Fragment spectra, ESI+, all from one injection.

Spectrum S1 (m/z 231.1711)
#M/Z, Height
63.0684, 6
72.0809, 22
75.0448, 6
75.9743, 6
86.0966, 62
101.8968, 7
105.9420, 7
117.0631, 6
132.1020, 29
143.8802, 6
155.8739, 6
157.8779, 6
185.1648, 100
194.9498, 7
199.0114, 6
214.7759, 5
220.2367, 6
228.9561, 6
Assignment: Likely formula C11H22N2O3 ([M+H]+, ion C11H23N2O3+). Likely class: Carboxylic acids and derivatives. It comes off at 80 s.
Possible structures for C11H22N2O3 [M+H]+ (probability): Valylleucine, CC(C)CC(NC(=O)C(N)C(C)C)C(=O)O (0.17); 2-(2-aminopentanoylamino)-3-methylpentanoic acid, CCCC(N)C(=O)NC(C(=O)O)C(C)CC (in silico) (0.04); none of these (0.79)
Annotated peaks: 185.1648: C10H21N2O+ loss of CH2O2; 132.1020: C6H14NO2+ loss of C5H9NO; 86.0966: C5H12N+ loss of C6H11NO3; 75.0448: C3H7O2+ loss of C8H16N2O; 72.0809: C4H10N+ loss of C7H13NO3

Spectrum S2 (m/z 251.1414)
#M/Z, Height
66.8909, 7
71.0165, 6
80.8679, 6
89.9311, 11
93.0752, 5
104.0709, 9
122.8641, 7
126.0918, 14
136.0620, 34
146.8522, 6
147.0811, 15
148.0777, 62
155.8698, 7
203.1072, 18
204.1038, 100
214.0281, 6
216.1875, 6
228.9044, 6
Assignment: No formula scored well. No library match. It comes off at 88 s.

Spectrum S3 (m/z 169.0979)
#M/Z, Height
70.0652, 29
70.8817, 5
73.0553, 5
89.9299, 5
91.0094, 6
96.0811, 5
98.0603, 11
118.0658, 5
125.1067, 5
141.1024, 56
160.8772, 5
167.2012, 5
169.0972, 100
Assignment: [M+H]+ of C8H12N2O2; best candidate, uncertain: Cyclo(-Ala-Pro), CC1N=C(O)C2CCCN2C1=O. Likely class: Carboxylic acids and derivatives. It comes off at 119 s.
Possible structures for C8H12N2O2 [M+H]+ (probability): Cyclo(-Ala-Pro), CC1N=C(O)C2CCCN2C1=O (0.65); CC1C(=O)NC(=O)C2CCCN12 (0.03); none of these (0.32)
Annotated peaks: 169.0972: precursor; 141.1024: C7H13N2O+ loss of CO; 125.1067: C7H13N2+ loss of CO2; 98.0603: C5H8NO+ loss of C3H5NO; 96.0811: C6H10N+ loss of C2H3NO2; 70.0652: C4H8N+ loss of C4H5NO2

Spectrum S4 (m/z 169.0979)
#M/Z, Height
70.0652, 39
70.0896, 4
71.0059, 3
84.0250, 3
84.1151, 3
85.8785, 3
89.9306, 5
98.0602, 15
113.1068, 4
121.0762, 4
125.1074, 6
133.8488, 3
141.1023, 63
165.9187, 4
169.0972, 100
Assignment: [M+H]+ of C8H12N2O2; best candidate, uncertain: Cyclo(-Ala-Pro), CC1N=C(O)C2CCCN2C1=O. Likely class: Carboxylic acids and derivatives. It comes off at 120 s.
Possible structures for C8H12N2O2 [M+H]+ (probability): Cyclo(-Ala-Pro), CC1N=C(O)C2CCCN2C1=O (0.66); CC1C(=O)NC(=O)C2CCCN12 (0.03); none of these (0.31)
Annotated peaks: 169.0972: precursor; 141.1023: C7H13N2O+ loss of CO; 125.1074: C7H13N2+ loss of CO2; 121.0762: C7H9N2+ loss of CH4O2; 113.1068: C6H13N2+ loss of C2O2; 98.0602: C5H8NO+ loss of C3H5NO; 70.0652: C4H8N+ loss of C4H5NO2

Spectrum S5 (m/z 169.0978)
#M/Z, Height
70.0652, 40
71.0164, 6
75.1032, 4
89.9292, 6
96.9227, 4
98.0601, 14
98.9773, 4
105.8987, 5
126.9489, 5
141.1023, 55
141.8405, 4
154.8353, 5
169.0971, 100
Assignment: [M+H]+ of C8H12N2O2; best candidate, uncertain: Cyclo(-Ala-Pro), CC1N=C(O)C2CCCN2C1=O. Likely class: Carboxylic acids and derivatives. A better scan would help confirm this. It comes off at 124 s.
Possible structures for C8H12N2O2 [M+H]+ (probability): Cyclo(-Ala-Pro), CC1N=C(O)C2CCCN2C1=O (0.62); CC1C(=O)NC(=O)C2CCCN12 (0.03); none of these (0.35)
Annotated peaks: 169.0971: precursor; 141.1023: C7H13N2O+ loss of CO; 98.0601: C5H8NO+ loss of C3H5NO; 70.0652: C4H8N+ loss of C4H5NO2

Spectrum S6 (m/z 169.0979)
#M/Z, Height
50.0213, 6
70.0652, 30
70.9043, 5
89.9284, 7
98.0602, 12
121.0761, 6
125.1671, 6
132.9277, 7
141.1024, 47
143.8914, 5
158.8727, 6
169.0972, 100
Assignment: Likely formula C8H12N2O2 ([M+H]+, ion C8H13N2O2+). It comes off at 127 s.
Possible structures for C8H12N2O2 [M+H]+ (probability): Cyclo(-Ala-Pro), CC1N=C(O)C2CCCN2C1=O (0.43); none of these (0.57)
Annotated peaks: 169.0972: precursor; 141.1024: C7H13N2O+ loss of CO; 121.0761: C7H9N2+ loss of CH4O2; 98.0602: C5H8NO+ loss of C3H5NO; 70.0652: C4H8N+ loss of C4H5NO2

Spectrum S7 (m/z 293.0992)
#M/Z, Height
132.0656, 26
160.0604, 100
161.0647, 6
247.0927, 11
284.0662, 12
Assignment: Best ion formula, uncertain: C10H17N2O8+. The call may need more than this one scan. It comes off at 213 s.
Possible structures for C10H16N2O8 [M+H]+ (probability): EDTA, O=C(O)CN(CCN(CC(=O)O)CC(=O)O)CC(=O)O (0.42); none of these (0.58)
Annotated peaks: 247.0927: C9H15N2O6+ loss of CH2O2; 160.0604: C6H10NO4+ loss of C4H7NO4; 132.0656: C5H10NO3+ loss of C5H7NO5

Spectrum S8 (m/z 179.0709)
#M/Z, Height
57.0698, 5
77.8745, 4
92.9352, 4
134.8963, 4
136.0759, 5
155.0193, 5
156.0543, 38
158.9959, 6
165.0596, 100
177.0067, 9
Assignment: Best ion formula, uncertain: C10H11O3+. The call may need more than this one scan. Much of the strong signal is not assigned to this ion. It comes off at 222 s.

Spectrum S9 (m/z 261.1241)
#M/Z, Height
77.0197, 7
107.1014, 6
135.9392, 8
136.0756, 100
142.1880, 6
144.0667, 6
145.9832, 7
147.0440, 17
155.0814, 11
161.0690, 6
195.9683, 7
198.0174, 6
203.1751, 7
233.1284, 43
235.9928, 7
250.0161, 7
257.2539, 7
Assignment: Likely formula C14H16N2O3 ([M+H]+, ion C14H17N2O3+). A better scan would help confirm this. It comes off at 242 s.
Possible structures for C14H16N2O3 [M+H]+ (probability): cyclo(tyrosyl-prolyl), O=C1NC(Cc2ccc(O)cc2)C(=O)N2CCCC12 (0.23); none of these (0.77)
Annotated peaks: 233.1284: C13H17N2O2+ loss of CO; 155.0814: C7H11N2O2+ loss of C7H6O; 147.0440: C9H7O2+ loss of C5H10N2O; 144.0667: C6H10NO3+ loss of C8H7N; 136.0756: C8H10NO+ loss of C6H7NO2

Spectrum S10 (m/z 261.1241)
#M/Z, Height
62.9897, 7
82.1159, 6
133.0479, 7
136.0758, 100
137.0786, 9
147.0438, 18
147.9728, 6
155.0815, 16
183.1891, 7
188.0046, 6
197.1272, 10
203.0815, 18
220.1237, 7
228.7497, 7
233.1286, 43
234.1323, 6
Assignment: [M+H]+ of C14H16N2O3; probably cyclo(tyrosyl-prolyl), O=C1NC(Cc2ccc(O)cc2)C(=O)N2CCCC12 or a near isomer. Likely class: Carboxylic acids and derivatives. It comes off at 243 s.
Possible structures for C14H16N2O3 [M+H]+ (probability): cyclo(tyrosyl-prolyl), O=C1NC(Cc2ccc(O)cc2)C(=O)N2CCCC12 (0.78); O=C1NC2CCCN(C2=O)C1Cc1ccc(O)cc1 (0.04); none of these (0.18)
Annotated peaks: 233.1286: C13H17N2O2+ loss of CO; 203.0815: C11H11N2O2+ loss of C3H6O; 155.0815: C7H11N2O2+ loss of C7H6O; 147.0438: C9H7O2+ loss of C5H10N2O; 136.0758: C8H10NO+ loss of C6H7NO2

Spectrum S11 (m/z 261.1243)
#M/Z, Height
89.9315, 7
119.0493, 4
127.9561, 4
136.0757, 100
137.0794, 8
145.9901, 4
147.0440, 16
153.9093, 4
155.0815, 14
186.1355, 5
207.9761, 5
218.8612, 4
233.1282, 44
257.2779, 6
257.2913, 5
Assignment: [M+H]+ of C14H16N2O3; probably cyclo(tyrosyl-prolyl), O=C1NC(Cc2ccc(O)cc2)C(=O)N2CCCC12 or a near isomer. A better scan would help confirm this. It comes off at 246 s.
Possible structures for C14H16N2O3 [M+H]+ (probability): cyclo(tyrosyl-prolyl), O=C1NC(Cc2ccc(O)cc2)C(=O)N2CCCC12 (0.80); none of these (0.20)
Annotated peaks: 233.1282: C13H17N2O2+ loss of CO; 155.0815: C7H11N2O2+ loss of C7H6O; 147.0440: C9H7O2+ loss of C5H10N2O; 136.0757: C8H10NO+ loss of C6H7NO2; 119.0493: C8H7O+ loss of C6H10N2O2

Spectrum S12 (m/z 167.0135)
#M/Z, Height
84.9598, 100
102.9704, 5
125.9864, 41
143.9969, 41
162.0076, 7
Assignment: Likely inorganic or metal-containing ion. It comes off at 288 s.

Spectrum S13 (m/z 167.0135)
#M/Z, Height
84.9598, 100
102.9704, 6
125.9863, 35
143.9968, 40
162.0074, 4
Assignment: Likely inorganic or metal-containing ion. It comes off at 301 s.

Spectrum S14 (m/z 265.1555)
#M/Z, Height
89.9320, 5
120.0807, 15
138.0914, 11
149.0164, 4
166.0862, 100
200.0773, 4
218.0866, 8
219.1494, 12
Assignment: Likely formula C14H20N2O3 ([M+H]+, ion C14H21N2O3+). It comes off at 324 s.
Annotated peaks: 219.1494: C13H19N2O+ loss of CH2O2; 166.0862: C9H12NO2+ loss of C5H9NO; 138.0914: C8H12NO+ loss of C6H9NO2; 120.0807: C8H10N+ loss of C6H11NO3

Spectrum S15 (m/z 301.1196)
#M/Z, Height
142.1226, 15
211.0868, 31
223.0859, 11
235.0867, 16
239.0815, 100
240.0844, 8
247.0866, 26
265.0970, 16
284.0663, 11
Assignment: [M+H]+ of C16H16N2O4; best candidate, uncertain: 3,4,5-trihydroxy-1-(9H-pyrido[3,4-b]indol-1-yl)pentan-1-one, O=C(CC(O)C(O)CO)c1nccc2c1[nH]c1ccccc12. Likely class: Harmala alkaloids. It comes off at 370 s.
Possible structures for C16H16N2O4 [M+H]+ (probability): 3,4,5-trihydroxy-1-(9H-pyrido[3,4-b]indol-1-yl)pentan-1-one, O=C(CC(O)C(O)CO)c1nccc2c1[nH]c1ccccc12 (0.53); 3,4,5-trihydroxy-2-(9H-pyrido[3,4-b]indol-1-yl)pentanal, O=CC(c1nccc2c1[nH]c1ccccc12)C(O)C(O)CO (0.08); none of these (0.39)
Annotated peaks: 265.0970: C16H13N2O2+ loss of 2 H2O; 247.0866: C16H11N2O+ loss of 3 H2O; 239.0815: C14H11N2O2+ loss of C2H6O2; 235.0867: C15H11N2O+ loss of CH6O3; 211.0868: C13H11N2O+ loss of C3H6O3

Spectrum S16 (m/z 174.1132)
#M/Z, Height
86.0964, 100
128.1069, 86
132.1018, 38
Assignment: [M+H]+ of C8H15NO3; a weak lead is N-acetyl-l-leucine, CC(=O)NC(CC(C)C)C(=O)O or something close to it. Likely class: Carboxylic acids and derivatives. It comes off at 386 s.
Possible structures for C8H15NO3 [M+H]+ (probability): N-acetyl-l-leucine, CC(=O)NC(CC(C)C)C(=O)O (0.63); N-Acetyl-allo-isoleucine, CCC(C)C(NC(C)=O)C(=O)O (0.06); N-acetyl-d-norleucine, CCCCC(NC(C)=O)C(=O)O (0.06); none of these (0.25)
Annotated peaks: 132.1018: C6H14NO2+ loss of C2H2O; 128.1069: C7H14NO+ loss of CH2O2; 86.0964: C5H12N+ loss of C3H4O3

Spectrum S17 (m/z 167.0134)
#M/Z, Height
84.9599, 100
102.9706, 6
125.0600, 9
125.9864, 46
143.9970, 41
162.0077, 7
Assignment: Likely inorganic or metal-containing ion. It comes off at 424 s.

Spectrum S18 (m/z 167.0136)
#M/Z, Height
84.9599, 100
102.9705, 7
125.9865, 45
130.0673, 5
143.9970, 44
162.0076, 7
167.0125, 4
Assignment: Likely inorganic or metal-containing ion. It comes off at 433 s.

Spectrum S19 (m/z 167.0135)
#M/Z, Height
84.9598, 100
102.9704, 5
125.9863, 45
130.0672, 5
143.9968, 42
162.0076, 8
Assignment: Likely inorganic or metal-containing ion. It comes off at 435 s.

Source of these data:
Species named by the depositors: Actinobacteria
Study: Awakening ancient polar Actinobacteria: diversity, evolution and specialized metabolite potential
